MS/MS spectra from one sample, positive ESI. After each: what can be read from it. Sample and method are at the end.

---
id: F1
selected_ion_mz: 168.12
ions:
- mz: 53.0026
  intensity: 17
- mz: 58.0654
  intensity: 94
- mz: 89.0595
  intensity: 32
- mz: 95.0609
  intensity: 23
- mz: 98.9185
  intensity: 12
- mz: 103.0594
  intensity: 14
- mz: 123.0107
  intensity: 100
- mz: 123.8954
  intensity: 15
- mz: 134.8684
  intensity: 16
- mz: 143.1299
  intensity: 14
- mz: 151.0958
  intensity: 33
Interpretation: Unknown. RT = 1.1 min

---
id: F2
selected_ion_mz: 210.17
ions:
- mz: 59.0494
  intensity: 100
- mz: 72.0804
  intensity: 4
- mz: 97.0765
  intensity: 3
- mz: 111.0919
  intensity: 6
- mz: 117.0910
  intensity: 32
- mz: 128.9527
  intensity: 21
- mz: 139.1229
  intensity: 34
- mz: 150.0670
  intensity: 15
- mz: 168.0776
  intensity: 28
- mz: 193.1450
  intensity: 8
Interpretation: Low-mass fragments fit 139.1229 C8H15N2+, 111.0919 C6H11N2+. RT = 1.2 min

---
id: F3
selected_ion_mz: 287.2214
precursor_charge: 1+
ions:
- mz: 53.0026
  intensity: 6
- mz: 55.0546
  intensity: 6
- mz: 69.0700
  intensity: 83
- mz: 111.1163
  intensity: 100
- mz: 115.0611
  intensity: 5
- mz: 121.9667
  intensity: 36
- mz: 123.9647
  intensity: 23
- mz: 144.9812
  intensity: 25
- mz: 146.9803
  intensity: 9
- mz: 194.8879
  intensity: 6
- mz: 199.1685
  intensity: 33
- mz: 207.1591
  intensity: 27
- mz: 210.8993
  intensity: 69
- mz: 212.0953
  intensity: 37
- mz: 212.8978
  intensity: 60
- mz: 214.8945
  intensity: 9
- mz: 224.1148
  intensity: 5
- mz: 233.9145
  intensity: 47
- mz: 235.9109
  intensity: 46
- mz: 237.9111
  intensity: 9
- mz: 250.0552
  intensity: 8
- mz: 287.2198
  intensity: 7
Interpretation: Low-mass fragments fit 111.1163 C8H15+, 69.0700 C5H9+, 55.0546 C4H7+. RT = 1.2 min

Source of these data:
Organism or sample type: Homo sapiens
MS platform: Q Exactive
Clinical group: resistant hypertension patients
Method: pHILIC, Q Exactive, positive mode MS/MS
Material: urine
Smoking: NonSmoker
Extract: chloroform/methanol/water (1:3:1)
Project: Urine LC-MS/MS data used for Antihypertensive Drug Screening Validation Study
